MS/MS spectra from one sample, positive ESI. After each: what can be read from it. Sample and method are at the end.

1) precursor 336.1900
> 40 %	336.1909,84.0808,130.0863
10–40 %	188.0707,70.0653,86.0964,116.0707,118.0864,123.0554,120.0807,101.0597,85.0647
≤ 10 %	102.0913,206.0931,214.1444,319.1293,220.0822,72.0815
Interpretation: Ion formula probably C17H26N3O4+. This scan alone may not settle the call. Estimated probability 0.72. Eluted at 0.7 min.
Peaks: m/z 70.0653 C4H8N+; m/z 72.0815 C4H10N+; m/z 84.0808 C5H10N+; m/z 85.0647 C5H9O+; m/z 86.0964 C5H12N+; m/z 101.0597 C5H9O2+; m/z 102.0913 C5H12NO+; m/z 116.0707 C5H10NO2+; m/z 118.0864 C5H12NO2+; m/z 120.0807 C8H10N+; m/z 123.0554 C6H7N2O+; m/z 130.0863 C6H12NO2+; m/z 188.0707 C11H10NO2+ (loss of C6H16N2O2); m/z 206.0931 C10H12N3O2+ (loss of C7H14O2); m/z 214.1444 C11H20NO3+ (loss of C6H6N2O); m/z 336.1909 precursor

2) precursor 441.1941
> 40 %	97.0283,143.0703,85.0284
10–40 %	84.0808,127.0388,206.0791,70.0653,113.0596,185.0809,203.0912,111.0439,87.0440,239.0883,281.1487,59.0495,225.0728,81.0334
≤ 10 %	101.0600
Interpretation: Fragments with one fitting formula: 101.0600 C5H9O2+, 87.0440 C4H7O2+, 85.0284 C4H5O2+, 84.0808 C5H10N+, 70.0653 C4H8N+, 59.0495 C3H7O+. Possible markers: 84.0808 (lysine or pipecolate immonium), 70.0653 (proline immonium). Eluted at 0.6 min.

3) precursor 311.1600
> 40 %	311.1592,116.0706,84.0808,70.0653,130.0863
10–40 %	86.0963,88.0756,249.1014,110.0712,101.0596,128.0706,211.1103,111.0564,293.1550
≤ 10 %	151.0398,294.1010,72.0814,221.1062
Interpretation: Ion formula probably C15H23N2O5+. Estimated probability 0.59. Eluted at 0.7 min.
Peaks: m/z 70.0653 C4H8N+; m/z 72.0814 C4H10N+; m/z 84.0808 C5H10N+; m/z 86.0963 C5H12N+; m/z 88.0756 C4H10NO+; m/z 101.0596 C5H9O2+; m/z 116.0706 C5H10NO2+ (loss of C10H13NO3); m/z 128.0706 C6H10NO2+ (loss of C9H13NO3); m/z 130.0863 C6H12NO2+ (loss of C9H11NO3); m/z 151.0398 C8H7O3+ (loss of C7H16N2O2); m/z 221.1062 C15H13N2+ (loss of H10O5); m/z 311.1592 precursor

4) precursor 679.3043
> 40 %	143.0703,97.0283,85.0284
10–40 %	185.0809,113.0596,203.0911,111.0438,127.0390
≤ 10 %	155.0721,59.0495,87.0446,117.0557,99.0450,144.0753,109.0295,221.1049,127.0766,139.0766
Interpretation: Fragments with one fitting formula: 99.0450 C5H7O2+, 87.0446 C4H7O2+, 85.0284 C4H5O2+, 59.0495 C3H7O+. Eluted at 0.7 min.

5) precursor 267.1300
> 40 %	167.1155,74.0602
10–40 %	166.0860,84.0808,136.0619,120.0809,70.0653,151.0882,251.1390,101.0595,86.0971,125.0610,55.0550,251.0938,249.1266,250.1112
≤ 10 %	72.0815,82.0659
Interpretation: Fragments with one fitting formula: 86.0971 C5H12N+, 84.0808 C5H10N+, 82.0659 C5H8N+, 74.0602 C3H8NO+, 72.0815 C4H10N+, 70.0653 C4H8N+, 55.0550 C4H7+. Possible markers: 84.0808 (lysine or pipecolate immonium), 70.0653 (proline immonium). Eluted at 0.8 min.

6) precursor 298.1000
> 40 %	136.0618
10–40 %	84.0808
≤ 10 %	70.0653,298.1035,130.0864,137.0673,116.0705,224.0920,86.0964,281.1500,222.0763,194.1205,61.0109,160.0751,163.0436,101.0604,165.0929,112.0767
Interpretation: Fragments with one fitting formula: 84.0808 C5H10N+, 70.0653 C4H8N+. Possible markers: 84.0808 (lysine or pipecolate immonium). Eluted at 0.8 min.

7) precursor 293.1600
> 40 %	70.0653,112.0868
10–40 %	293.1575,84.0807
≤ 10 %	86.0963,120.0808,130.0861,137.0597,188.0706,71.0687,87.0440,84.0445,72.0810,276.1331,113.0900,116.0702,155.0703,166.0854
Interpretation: Ion formula probably C14H21N4O3+. Estimated probability 0.58. Eluted at 0.7 min.
Peaks: m/z 70.0653 C4H8N+; m/z 84.0807 C5H10N+; m/z 86.0963 C5H12N+; m/z 87.0440 C4H7O2+; m/z 112.0868 C5H10N3+ (loss of C9H11NO3); m/z 120.0808 C8H10N+ (loss of C6H11N3O3); m/z 130.0861 C6H12NO2+ (loss of C8H9N3O); m/z 137.0597 C8H9O2+ (loss of C6H12N4O); m/z 188.0706 C11H10NO2+ (loss of C3H11N3O); m/z 293.1575 precursor

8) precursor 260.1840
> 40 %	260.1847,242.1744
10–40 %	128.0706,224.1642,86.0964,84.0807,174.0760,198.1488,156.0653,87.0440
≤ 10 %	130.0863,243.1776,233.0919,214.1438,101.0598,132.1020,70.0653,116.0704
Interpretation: Ion formula probably C13H26NO4+. This scan alone may not settle the call. Estimated probability 0.74. Eluted at 0.6 min.
Peaks: m/z 70.0653 C4H8N+ (loss of C9H18O4); m/z 84.0807 C5H10N+ (loss of C8H16O4); m/z 86.0964 C5H12N+ (loss of C8H14O4); m/z 87.0440 C4H7O2+ (loss of C9H19NO2); m/z 101.0598 C5H9O2+ (loss of C8H17NO2); m/z 116.0704 C5H10NO2+ (loss of C8H16O2); m/z 128.0706 C6H10NO2+ (loss of C7H16O2); m/z 130.0863 C6H12NO2+ (loss of C7H14O2); m/z 132.1020 C6H14NO2+ (loss of C7H12O2); m/z 174.0760 C7H12NO4+ (loss of C6H14); m/z 198.1488 C11H20NO2+ (loss of C2H6O2); m/z 214.1438 C11H20NO3+ (loss of C2H6O); m/z 224.1642 C13H22NO2+ (loss of 2 H2O); m/z 242.1744 C13H24NO3+ (loss of H2O); m/z 260.1847 precursor

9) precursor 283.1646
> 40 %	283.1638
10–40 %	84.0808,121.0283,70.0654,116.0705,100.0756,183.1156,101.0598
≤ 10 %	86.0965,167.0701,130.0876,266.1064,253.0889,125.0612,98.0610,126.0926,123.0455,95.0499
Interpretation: Ranked ion formulas (unconfirmed): C14H23N2O4+ 0.73. Top candidate: [M+H]+ of C14H22N2O4. Under C14H23N2O4+: fragments: 167.0701 C9H11O3+, 121.0283 C7H5O2+, 116.0705 C5H10NO2+, 101.0598 C5H9O2+, 100.0756 C5H10NO+, 98.0610 C5H8NO+, 95.0499 C6H7O+, 86.0965 C5H12N+, 84.0808 C5H10N+, 70.0654 C4H8N+. Eluted at 0.8 min.

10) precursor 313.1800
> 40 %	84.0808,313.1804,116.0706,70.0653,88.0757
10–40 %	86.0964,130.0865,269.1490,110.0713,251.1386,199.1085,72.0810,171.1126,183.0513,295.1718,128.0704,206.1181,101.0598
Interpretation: Fragments with one fitting formula: 88.0757 C4H10NO+, 86.0964 C5H12N+, 84.0808 C5H10N+, 72.0810 C4H10N+, 70.0653 C4H8N+. Possible markers: 86.0964 (leucine or isoleucine immonium), 84.0808 (lysine or pipecolate immonium), 70.0653 (proline immonium). Eluted at 0.6 min.

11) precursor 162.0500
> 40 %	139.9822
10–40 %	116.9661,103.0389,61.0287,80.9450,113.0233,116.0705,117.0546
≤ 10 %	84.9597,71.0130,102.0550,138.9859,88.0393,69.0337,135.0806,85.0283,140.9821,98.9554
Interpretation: Fragments with one fitting formula: 88.0393 C3H6NO2+, 61.0287 C2H5O2+. Eluted at 0.6 min.

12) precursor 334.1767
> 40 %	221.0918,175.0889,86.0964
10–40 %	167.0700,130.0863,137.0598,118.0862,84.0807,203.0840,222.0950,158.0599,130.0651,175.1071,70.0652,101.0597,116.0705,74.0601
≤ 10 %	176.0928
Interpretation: C17H24N3O4+; most likely C17H23N3O4 as [M+H]+. No structure assigned. Estimated probability 0.73. Eluted at 0.8 min.
Peaks: m/z 70.0652 C4H8N+; m/z 74.0601 C3H8NO+; m/z 84.0807 C5H10N+; m/z 86.0964 C5H12N+; m/z 101.0597 C5H9O2+; m/z 116.0705 C5H10NO2+; m/z 118.0862 C5H12NO2+; m/z 130.0651 C9H8N+; m/z 130.0863 C6H12NO2+; m/z 137.0598 C8H9O2+ (loss of C9H15N3O2); m/z 158.0599 C10H8NO+ (loss of C7H16N2O3); m/z 167.0700 C9H11O3+ (loss of C8H13N3O); m/z 175.1071 C7H15N2O3+ (loss of C10H9NO); m/z 221.0918 C11H13N2O3+ (loss of C6H11NO)
Structure candidates for C17H23N3O4 [M+H]+, most likely first: CC(C)CC(NC(=O)C(N)CC1C(=O)Nc2ccccc21)C(=O)O: 14%; CC(C)CC(N)C(=O)NC(CC1C(=O)Nc2ccccc21)C(=O)O (in silico): 7%; not listed: 79%

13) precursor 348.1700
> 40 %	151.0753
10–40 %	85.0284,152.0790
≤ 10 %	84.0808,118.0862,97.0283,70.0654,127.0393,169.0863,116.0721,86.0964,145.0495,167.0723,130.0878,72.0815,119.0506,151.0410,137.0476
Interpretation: Fragments with one fitting formula: 127.0393 C6H7O3+, 118.0862 C5H12NO2+, 85.0284 C4H5O2+, 84.0808 C5H10N+, 70.0654 C4H8N+. Eluted at 0.9 min.

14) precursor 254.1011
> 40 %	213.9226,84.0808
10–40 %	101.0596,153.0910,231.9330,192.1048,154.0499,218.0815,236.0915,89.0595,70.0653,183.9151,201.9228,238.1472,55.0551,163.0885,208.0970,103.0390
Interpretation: Precursor loses H2O to 236.0915. Fragments with one fitting formula: 103.0390 C4H7O3+, 89.0595 C4H9O2+, 84.0808 C5H10N+, 70.0653 C4H8N+, 55.0551 C4H7+. Possible markers: 89.0595 (polyethylene glycol unit), 84.0808 (lysine or pipecolate immonium), 70.0653 (proline immonium). Eluted at 0.9 min.

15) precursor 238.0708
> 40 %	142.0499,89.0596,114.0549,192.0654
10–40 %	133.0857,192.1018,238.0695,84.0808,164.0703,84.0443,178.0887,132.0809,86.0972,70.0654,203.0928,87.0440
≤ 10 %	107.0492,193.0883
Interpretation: Tentatively O=C(CN1C(=O)CCC1C(=O)O)c1ccco1 (C11H11NO5, [M+H]+). Estimated probability 0.65. Eluted at 0.8 min.
Peaks: m/z 70.0654 C4H8N+ (loss of C7H4O5); m/z 84.0443 C4H6NO+ (loss of C7H6O4); m/z 87.0440 C4H7O2+ (loss of C7H5NO3); m/z 107.0492 C7H7O+ (loss of C4H5NO4); m/z 114.0549 C5H8NO2+ (loss of C6H4O3); m/z 132.0809 C9H10N+ (loss of C2H2O5); m/z 142.0499 C6H8NO3+ (loss of C5H4O2); m/z 164.0703 C9H10NO2+ (loss of C2H2O3); m/z 192.0654 C10H10NO3+ (loss of CH2O2); m/z 238.0695 precursor
Structure candidates for C11H11NO5 [M+H]+, most likely first: O=C(CN1C(=O)CCC1C(=O)O)c1ccco1: 65%; not listed: 35%

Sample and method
Organism: Homo sapiens
Instrument: Q Exactive
Preparation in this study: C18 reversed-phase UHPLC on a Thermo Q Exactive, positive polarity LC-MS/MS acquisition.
Material: feces
Method: C18 RP-UHPLC, positive mode, Q Exactive
Title: ONR HumanStudy
